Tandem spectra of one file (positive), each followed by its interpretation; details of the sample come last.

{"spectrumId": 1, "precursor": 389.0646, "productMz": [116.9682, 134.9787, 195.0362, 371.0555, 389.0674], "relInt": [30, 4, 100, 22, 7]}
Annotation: The ion at 195.0362 would be the monomer if this is a proton-bound dimer. Mass differences fit H2O to 371.0555. Formula: undetermined. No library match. RT = 126 s

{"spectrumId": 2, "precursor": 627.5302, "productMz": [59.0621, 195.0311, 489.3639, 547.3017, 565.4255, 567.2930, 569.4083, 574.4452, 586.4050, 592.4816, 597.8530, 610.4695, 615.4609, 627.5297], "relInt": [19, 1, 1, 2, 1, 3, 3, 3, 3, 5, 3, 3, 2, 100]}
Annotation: Ion formula C36H71N2O6+; adduct and structure open. This ion alone may not settle the call. RT = 140 s

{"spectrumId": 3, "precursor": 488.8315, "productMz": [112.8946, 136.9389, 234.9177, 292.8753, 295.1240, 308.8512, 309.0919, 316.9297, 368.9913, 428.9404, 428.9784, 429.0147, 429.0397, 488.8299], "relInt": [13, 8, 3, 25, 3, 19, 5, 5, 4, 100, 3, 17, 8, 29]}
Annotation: Likely inorganic or metal-containing ion. RT = 29 s

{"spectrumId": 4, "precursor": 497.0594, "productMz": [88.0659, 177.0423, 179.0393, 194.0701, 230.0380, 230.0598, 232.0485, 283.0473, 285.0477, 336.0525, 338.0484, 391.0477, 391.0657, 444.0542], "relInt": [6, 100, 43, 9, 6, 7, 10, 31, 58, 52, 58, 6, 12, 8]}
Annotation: Likely inorganic or metal-containing ion. A better scan would help confirm this. RT = 21 s

{"spectrumId": 5, "precursor": 430.3877, "productMz": [195.0352, 309.2080, 310.2154, 311.2944, 328.2219, 367.3708, 370.2390, 372.0599, 384.3403, 430.3896], "relInt": [2, 5, 17, 94, 3, 2, 4, 3, 5, 100], "ion": ["", "", "", "C20H39O2+", "", "", "", "", "", "precursor"]}
Annotation: Ion formula C25H52NO4+; adduct and structure open. A better scan would help confirm this. RT = 169 s.
Candidates, with the chance of each: 2-[2-[2-(methylamino)ethoxy]ethoxy]ethyl octadecanoate, CCCCCCCCCCCCCCCCCC(=O)OCCOCCOCCNC as [M+H]+ 6% | bis(2-hydroxyethyl)-methyl-(2-octadecanoyloxyethyl)azanium, CCCCCCCCCCCCCCCCCC(=O)OCC[N+](C)(CCO)CCO as [M]+ 4% | other 90%

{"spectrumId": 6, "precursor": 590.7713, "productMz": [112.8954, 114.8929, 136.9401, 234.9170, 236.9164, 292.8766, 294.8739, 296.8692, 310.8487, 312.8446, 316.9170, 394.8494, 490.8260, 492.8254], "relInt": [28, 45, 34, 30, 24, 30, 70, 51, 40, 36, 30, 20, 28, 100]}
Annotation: Likely inorganic or metal-containing ion. RT = 25 s

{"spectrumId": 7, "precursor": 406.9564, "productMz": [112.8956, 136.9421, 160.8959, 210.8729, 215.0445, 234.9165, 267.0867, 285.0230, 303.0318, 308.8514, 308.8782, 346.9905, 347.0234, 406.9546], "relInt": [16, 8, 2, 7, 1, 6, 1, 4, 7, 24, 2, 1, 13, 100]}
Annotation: Likely inorganic or metal-containing ion. RT = 29 s

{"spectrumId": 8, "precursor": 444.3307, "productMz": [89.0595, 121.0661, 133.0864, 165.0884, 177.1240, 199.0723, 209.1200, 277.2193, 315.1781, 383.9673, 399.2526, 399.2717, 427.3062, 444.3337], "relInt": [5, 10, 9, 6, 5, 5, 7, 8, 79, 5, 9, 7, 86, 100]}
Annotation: Ion formula C24H46NO6+; adduct and structure open. A better scan would help confirm this. RT = 75 s

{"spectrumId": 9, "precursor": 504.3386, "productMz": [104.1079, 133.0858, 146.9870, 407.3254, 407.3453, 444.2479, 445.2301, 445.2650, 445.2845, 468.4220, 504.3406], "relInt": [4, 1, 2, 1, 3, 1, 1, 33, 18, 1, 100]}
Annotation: Mass differences fit C3H9N to 445.2650. Low-mass fragments fit 104.1079 C5H14NO+. Formula: undetermined. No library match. RT = 119 s

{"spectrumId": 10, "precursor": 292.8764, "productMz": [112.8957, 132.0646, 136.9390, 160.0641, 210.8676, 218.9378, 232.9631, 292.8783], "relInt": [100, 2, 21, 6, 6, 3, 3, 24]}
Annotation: Likely salt cluster ion: C2H6O6ClPNaK2+. RT = 28 s

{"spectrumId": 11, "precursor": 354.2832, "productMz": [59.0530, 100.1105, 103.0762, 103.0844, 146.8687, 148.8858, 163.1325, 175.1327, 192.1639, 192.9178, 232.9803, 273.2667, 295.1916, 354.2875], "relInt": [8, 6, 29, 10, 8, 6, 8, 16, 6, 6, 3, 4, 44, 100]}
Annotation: Low-mass fragments fit 163.1325 C8H19O3+, 103.0762 C5H11O2+. Formula: undetermined. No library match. RT = 144 s

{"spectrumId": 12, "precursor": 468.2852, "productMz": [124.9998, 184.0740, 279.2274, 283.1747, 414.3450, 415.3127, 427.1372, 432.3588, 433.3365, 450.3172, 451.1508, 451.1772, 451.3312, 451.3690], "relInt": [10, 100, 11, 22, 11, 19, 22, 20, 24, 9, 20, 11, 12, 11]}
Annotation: Formula: undetermined. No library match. RT = 55 s

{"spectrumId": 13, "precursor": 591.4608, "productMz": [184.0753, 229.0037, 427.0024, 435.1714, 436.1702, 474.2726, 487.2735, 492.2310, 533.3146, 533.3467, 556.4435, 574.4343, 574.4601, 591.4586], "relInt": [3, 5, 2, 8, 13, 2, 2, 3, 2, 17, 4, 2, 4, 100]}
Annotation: Mass differences fit NH3 to 574.4343. Formula: undetermined. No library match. RT = 122 s

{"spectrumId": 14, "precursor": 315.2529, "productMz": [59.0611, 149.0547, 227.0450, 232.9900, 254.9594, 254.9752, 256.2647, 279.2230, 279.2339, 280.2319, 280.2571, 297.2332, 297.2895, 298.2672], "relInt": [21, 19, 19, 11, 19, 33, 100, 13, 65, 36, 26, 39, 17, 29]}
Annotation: Ion formula probably C18H35O4+. RT = 157 s

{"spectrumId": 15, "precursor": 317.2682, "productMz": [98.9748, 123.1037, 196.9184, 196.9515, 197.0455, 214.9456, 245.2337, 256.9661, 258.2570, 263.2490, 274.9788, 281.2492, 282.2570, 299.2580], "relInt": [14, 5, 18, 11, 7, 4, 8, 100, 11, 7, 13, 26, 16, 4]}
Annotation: Ion C18H37O4+, likely [M+H]+ of C18H36O4; structure open. Some main peaks are unassigned, so the spectrum may be mixed. RT = 177 s

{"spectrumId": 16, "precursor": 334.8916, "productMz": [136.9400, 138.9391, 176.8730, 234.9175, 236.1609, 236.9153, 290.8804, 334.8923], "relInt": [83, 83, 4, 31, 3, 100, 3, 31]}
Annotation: Likely inorganic or metal-containing ion. RT = 26 s

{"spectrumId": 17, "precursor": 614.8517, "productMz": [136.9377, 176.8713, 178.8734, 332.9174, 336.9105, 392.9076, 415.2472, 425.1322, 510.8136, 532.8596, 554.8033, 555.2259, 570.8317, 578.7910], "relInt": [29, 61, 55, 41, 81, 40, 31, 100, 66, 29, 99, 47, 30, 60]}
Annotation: Likely inorganic or metal-containing ion. RT = 30 s

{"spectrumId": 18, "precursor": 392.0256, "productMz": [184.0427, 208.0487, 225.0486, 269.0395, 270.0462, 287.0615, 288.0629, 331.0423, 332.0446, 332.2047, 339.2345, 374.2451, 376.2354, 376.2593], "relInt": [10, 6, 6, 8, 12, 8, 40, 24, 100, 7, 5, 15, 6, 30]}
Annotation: Candidate ion formulas, none certain: C15H13F2KN3O3S+, score 0.79. If right, neutral C15H13F2N3O3S, [M+K]+. If C15H13F2KN3O3S+: fragment formulas: 288.0629 C11H12F2N3O2S+, 184.0427 C8H10NO2S+. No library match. RT = 39 s

{"spectrumId": 19, "precursor": 536.4305, "productMz": [277.2186, 281.0534, 303.2317, 369.2812, 403.3623, 405.3094, 419.3312, 465.3731, 476.1649, 477.2222, 478.2076, 483.3826, 501.3945, 519.4036], "relInt": [5, 5, 4, 9, 12, 7, 6, 32, 6, 14, 6, 21, 100, 49], "ion": ["", "", "C20H31O2+", "", "", "", "C30H43O+", "C32H49O2+", "", "", "", "C32H51O3+", "C32H53O4+", "C32H55O5+"]}
Annotation: Ion C32H58NO5+, likely [M+NH4]+ of C32H54O5; structure open. RT = 88 s

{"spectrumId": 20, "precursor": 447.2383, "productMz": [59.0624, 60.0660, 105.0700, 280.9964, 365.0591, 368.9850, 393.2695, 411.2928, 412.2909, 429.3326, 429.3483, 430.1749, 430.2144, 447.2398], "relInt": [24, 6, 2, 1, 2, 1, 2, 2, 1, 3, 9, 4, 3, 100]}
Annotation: Mass differences fit NH3 to 430.2144. Low-mass fragments fit 105.0700 C8H9+. Formula: undetermined. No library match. RT = 34 s

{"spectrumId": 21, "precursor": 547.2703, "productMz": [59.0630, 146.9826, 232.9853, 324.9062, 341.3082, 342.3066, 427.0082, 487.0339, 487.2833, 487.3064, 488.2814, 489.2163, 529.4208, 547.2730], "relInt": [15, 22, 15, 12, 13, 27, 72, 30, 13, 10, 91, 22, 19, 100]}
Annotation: Ion formula probably C25H45N2O7P2+. This ion alone may not settle the call. RT = 140 s

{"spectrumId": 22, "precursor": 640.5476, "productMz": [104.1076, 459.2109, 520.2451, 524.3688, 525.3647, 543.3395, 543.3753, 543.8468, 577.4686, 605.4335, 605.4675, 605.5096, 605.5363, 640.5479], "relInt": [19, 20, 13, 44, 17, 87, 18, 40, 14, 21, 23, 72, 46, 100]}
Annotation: Mass differences fit H2O + NH3 to 605.5096. Low-mass fragments fit 104.1076 C5H14NO+. Often a marker: 104.1076 (choline); isomers are possible. Formula: undetermined. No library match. RT = 145 s

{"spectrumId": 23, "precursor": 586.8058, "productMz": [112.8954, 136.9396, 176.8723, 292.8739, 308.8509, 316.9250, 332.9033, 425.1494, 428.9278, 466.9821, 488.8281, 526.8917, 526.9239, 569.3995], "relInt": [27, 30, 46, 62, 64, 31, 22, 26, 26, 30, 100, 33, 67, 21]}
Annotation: Likely inorganic or metal-containing ion. RT = 30 s

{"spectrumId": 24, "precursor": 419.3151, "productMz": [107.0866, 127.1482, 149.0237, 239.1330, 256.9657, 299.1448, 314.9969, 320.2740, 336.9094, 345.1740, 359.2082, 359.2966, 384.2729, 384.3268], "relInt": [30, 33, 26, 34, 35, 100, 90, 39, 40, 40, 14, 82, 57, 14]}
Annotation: Mass differences fit C2H4O2 to 359.2966. Low-mass fragments fit 127.1482 C9H19+, 107.0866 C8H11+. Formula: undetermined. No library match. RT = 54 s

{"spectrumId": 25, "precursor": 650.4415, "productMz": [125.0008, 184.0727, 199.1304, 590.3862, 597.4716, 614.4108, 633.4984, 650.4383], "relInt": [1, 33, 1, 1, 1, 3, 2, 100], "ion": ["", "C5H15NO4P+", "", "", "", "", "", "precursor"]}
Annotation: Tentatively the lipid PC 25:1;O (C33H64NO9P, [M+H]+). RT = 162 s

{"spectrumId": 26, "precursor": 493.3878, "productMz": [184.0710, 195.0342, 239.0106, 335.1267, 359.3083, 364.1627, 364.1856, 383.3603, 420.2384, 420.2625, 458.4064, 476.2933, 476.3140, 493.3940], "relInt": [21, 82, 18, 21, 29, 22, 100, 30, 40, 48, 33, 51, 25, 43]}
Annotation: Ion formula probably C30H53O5+. A better scan would help confirm this. RT = 65 s

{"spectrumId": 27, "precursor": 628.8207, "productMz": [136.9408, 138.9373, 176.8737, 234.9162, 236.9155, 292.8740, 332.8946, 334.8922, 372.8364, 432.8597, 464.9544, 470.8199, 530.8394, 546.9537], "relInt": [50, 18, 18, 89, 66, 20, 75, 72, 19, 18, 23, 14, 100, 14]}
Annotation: Likely inorganic or metal-containing ion. RT = 27 s

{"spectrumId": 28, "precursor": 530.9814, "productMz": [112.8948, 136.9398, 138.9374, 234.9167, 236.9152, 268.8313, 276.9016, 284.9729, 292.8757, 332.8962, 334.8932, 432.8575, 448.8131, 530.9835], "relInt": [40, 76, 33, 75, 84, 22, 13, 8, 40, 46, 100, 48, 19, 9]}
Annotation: Likely inorganic or metal-containing ion. RT = 24 s

{"spectrumId": 29, "precursor": 410.3248, "productMz": [149.0242, 203.1786, 221.1547, 243.2138, 247.1713, 275.2016, 321.2570, 339.2674, 357.2781, 375.2840, 375.3033, 393.2252, 393.3031, 410.3229], "relInt": [11, 3, 3, 4, 4, 4, 5, 7, 100, 7, 4, 4, 6, 19], "ion": ["C8H5O3+", "", "", "", "", "", "C24H33+", "C24H35O+", "C24H37O2+", "", "", "", "", "precursor"]}
Annotation: [M+NH4]+ of C24H40O4; a weak lead is Deoxycholic acid, CC(CCC(=O)O)C1CCC2C3CCC4CC(O)CCC4(C)C3CC(O)C12C or something close to it. A better scan would help confirm this. RT = 39 s.
Candidates for C24H40O4 [M+NH4]+, with the chance of each: Deoxycholic acid, CC(CCC(=O)O)C1CCC2C3CCC4CC(O)CCC4(C)C3CC(O)C12C 30% | ChenoDeoxyCholic acid, CC(CCC(=O)O)C1CCC2C3C(O)CC4CC(O)CCC4(C)C3CCC12C 6% | Hyodeoxycholic acid, CC(CCC(=O)O)C1CCC2C3CC(O)C4CC(O)CCC4(C)C3CCC12C 6% | CC(CCC(=O)O)C1CCC2C3CCC4CC(O)CCC4(C)C3C(O)CC12C 4% | 1beta,3alpha-Dihydroxy-5beta-cholan-24-oic Acid, CC(CCC(=O)O)C1CCC2C3CCC4CC(O)CC(O)C4(C)C3CCC12C 3% | other 51%

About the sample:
Source: Homo sapiens
Study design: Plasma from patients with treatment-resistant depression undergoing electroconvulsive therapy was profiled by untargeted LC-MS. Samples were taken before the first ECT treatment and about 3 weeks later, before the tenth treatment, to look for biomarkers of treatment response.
Method: QTOF positive mode
Treatment: electroconvulsive therapy
Time: about 3 weeks, before tenth ECT
Clinical group: treatment-resistant depression
Material: blood plasma
Study: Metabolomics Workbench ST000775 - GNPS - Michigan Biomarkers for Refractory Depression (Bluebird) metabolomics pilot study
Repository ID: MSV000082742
